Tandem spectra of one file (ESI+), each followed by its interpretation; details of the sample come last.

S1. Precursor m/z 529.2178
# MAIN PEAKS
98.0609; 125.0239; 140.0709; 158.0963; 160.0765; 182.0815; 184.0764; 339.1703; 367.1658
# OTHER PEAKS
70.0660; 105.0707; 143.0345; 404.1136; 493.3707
Mass differences fit C6H10O5 to 367.1658. By mass alone: 143.0345 C6H7O4+, 140.0709 C7H10NO2+, 125.0239 C6H5O3+. No confident formula. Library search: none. Retention time: 14.0 min.

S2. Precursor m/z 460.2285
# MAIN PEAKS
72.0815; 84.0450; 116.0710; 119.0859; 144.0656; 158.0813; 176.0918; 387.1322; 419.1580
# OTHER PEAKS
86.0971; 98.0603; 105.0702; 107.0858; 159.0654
By mass alone: 159.0654 C7H11O4+, 158.0813 C7H12NO3+, 144.0656 C6H10NO3+, 119.0859 C9H11+, 116.0710 C5H10NO2+, 107.0858 C8H11+, 105.0702 C8H9+, 86.0971 C5H12N+, 84.0450 C4H6NO+. No confident formula. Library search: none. Retention time: 14.0 min.

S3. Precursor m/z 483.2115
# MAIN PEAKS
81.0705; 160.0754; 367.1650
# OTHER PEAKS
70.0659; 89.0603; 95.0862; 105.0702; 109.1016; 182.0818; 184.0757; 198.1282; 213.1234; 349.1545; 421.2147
By mass alone: 109.1016 C8H13+, 105.0702 C8H9+, 95.0862 C7H11+, 89.0603 C4H9O2+, 81.0705 C6H9+. No confident formula. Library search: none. Retention time: 13.9 min.

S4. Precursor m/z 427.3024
# MAIN PEAKS
81.0705 [C6H9+]; 95.0862 [C7H11+]; 105.0704 [C8H9+]; 109.1017 [C8H13+]; 427.3039 [precursor]
# OTHER PEAKS
71.0863 [C5H11+]; 83.0496 [C5H7O+]; 93.0704 [C7H9+]; 107.0860 [C8H11+]; 111.0442 [C6H7O2+]; 121.1013 [C9H13+]; 133.1015 [C10H13+]; 182.0812 [C9H12NO3+]; 381.3173
Best ion formula, uncertain: C20H39N6O4+. A better scan would help confirm this. Retention time: 14.0 min.
Candidates for C20H38N6O4 [M+H]+, with the chance of each: leupeptin, CC(=O)NC(CC(C)C)C(=O)NC(CC(C)C)C(=O)NC(C=O)CCCNC(=N)N (0.44); not listed (0.56)

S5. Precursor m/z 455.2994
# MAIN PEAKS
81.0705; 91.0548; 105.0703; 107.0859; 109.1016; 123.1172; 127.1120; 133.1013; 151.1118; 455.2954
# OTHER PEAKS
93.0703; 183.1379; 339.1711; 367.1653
By mass alone: 151.1118 C10H15O+, 133.1013 C10H13+, 127.1120 C8H15O+, 123.1172 C9H15+, 109.1016 C8H13+, 107.0859 C8H11+, 105.0703 C8H9+, 93.0703 C7H9+, 91.0548 C7H7+, 81.0705 C6H9+. Candidate ion formulas, none certain: C25H43O7+ (83% of fragment height). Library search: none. Retention time: 14.0 min.

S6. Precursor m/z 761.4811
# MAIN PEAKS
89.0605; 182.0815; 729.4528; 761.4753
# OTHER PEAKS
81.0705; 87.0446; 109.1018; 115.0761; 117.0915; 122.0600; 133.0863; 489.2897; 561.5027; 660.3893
Composition C41H70NaO11+; not identified further. A better scan would help confirm this. Retention time: 14.0 min.

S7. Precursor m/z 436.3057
# MAIN PEAKS
114.0552 [C5H8NO2+]; 127.0393 [C6H7O3+]; 389.2593
# OTHER PEAKS
71.0864 [C5H11+]; 81.0705 [C6H9+]; 95.0500 [C6H7O+]; 95.0860 [C7H11+]; 105.0704 [C8H9+]; 109.1014 [C8H13+]; 142.0501 [C6H8NO3+]; 174.0759 [C7H12NO4+]; 191.1798 [C14H23+]; 225.1125 [C12H17O4+]; 388.2561
Best ion formula, uncertain: C25H42NO5+. Retention time: 14.1 min.

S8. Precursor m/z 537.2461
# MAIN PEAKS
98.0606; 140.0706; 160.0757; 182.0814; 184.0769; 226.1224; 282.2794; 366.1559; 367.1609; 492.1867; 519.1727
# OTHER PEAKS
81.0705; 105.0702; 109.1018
By mass alone: 160.0757 C10H10NO+, 140.0706 C7H10NO2+, 109.1018 C8H13+, 105.0702 C8H9+, 98.0606 C5H8NO+, 81.0705 C6H9+. No confident formula. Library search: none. Retention time: 14.0 min.

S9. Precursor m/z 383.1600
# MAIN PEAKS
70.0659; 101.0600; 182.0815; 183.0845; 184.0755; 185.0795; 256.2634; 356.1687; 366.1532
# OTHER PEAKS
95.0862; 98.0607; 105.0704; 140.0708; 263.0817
By mass alone: 140.0708 C7H10NO2+, 105.0704 C8H9+, 101.0600 C5H9O2+, 98.0607 C5H8NO+, 95.0862 C7H11+. No confident formula. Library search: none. Retention time: 14.1 min.

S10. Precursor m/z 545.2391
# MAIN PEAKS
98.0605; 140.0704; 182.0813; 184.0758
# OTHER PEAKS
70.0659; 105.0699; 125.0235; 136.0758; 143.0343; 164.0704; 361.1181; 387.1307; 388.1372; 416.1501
By mass alone: 143.0343 C6H7O4+, 136.0758 C8H10NO+, 125.0235 C6H5O3+, 105.0699 C8H9+, 98.0605 C5H8NO+. No confident formula. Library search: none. Retention time: 13.9 min.

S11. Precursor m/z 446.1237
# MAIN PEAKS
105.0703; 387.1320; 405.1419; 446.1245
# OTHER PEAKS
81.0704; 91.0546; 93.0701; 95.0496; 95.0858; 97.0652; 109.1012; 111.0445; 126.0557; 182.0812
By mass alone: 126.0557 C6H8NO2+, 111.0445 C6H7O2+, 109.1012 C8H13+, 105.0703 C8H9+, 97.0652 C6H9O+, 95.0858 C7H11+, 95.0496 C6H7O+, 93.0701 C7H9+, 91.0546 C7H7+, 81.0704 C6H9+. No confident formula. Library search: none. Retention time: 13.9 min.

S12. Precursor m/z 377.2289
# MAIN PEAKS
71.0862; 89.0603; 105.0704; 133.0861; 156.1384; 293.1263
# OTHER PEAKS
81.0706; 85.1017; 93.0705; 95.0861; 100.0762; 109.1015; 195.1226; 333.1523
By mass alone: 156.1384 C9H18NO+, 133.0861 C6H13O3+, 109.1015 C8H13+, 105.0704 C8H9+, 100.0762 C5H10NO+, 95.0861 C7H11+, 93.0705 C7H9+, 89.0603 C4H9O2+, 85.1017 C6H13+, 81.0706 C6H9+. Candidate ion formulas, none certain: C17H33N2O7+ (71% of fragment height). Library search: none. Retention time: 13.9 min.

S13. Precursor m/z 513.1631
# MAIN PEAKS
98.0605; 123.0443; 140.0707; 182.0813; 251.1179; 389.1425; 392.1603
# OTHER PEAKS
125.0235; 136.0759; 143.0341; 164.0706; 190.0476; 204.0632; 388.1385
By mass alone: 143.0341 C6H7O4+, 140.0707 C7H10NO2+, 136.0759 C8H10NO+, 125.0235 C6H5O3+, 123.0443 C7H7O2+, 98.0605 C5H8NO+. No confident formula. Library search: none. Retention time: 13.9 min.

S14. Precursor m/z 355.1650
# MAIN PEAKS
111.0444 [C6H7O2+]; 112.0397 [C5H6NO2+]; 146.0602 [C9H8NO+]; 154.0500 [C7H8NO3+]; 160.0760 [C10H10NO+]; 214.1225 [C14H16NO+]; 215.1305 [C14H17NO+•]; 216.1386 [C14H18NO+]; 254.1174 [C16H16NO2+]; 267.0653 [C16H11O4+]; 271.1440 [C16H19N2O2+]; 337.1543; 355.1650 [precursor]
# OTHER PEAKS
142.0502 [C6H8NO3+]
Composition C20H23N2O4+; not identified further. A better scan would help confirm this. Retention time: 14.0 min.

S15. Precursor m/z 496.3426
# MAIN PEAKS
89.0603; 496.3432 [precursor]
# OTHER PEAKS
71.0862 [C5H11+]; 85.1017 [C6H13+]; 95.0863 [C7H11+]; 105.0703 [C8H9+]; 109.1017 [C8H13+]; 133.0863; 182.0815 [C9H12NO3+]; 232.1338 [C14H18NO2+]; 265.1065; 307.2276 [C19H31O3+]; 355.1765; 367.1597
Best ion formula, uncertain: C31H46NO4+. The call may need more than this one scan. Retention time: 13.9 min.

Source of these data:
Organism listed for the study: Streptomyces
Mass spectrometer: Q Exactive
Study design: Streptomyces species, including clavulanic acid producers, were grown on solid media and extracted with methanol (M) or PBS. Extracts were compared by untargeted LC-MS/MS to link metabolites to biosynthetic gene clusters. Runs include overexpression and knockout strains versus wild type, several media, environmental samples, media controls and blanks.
Sample metadata: genotype: wild type; extract: methanol
Data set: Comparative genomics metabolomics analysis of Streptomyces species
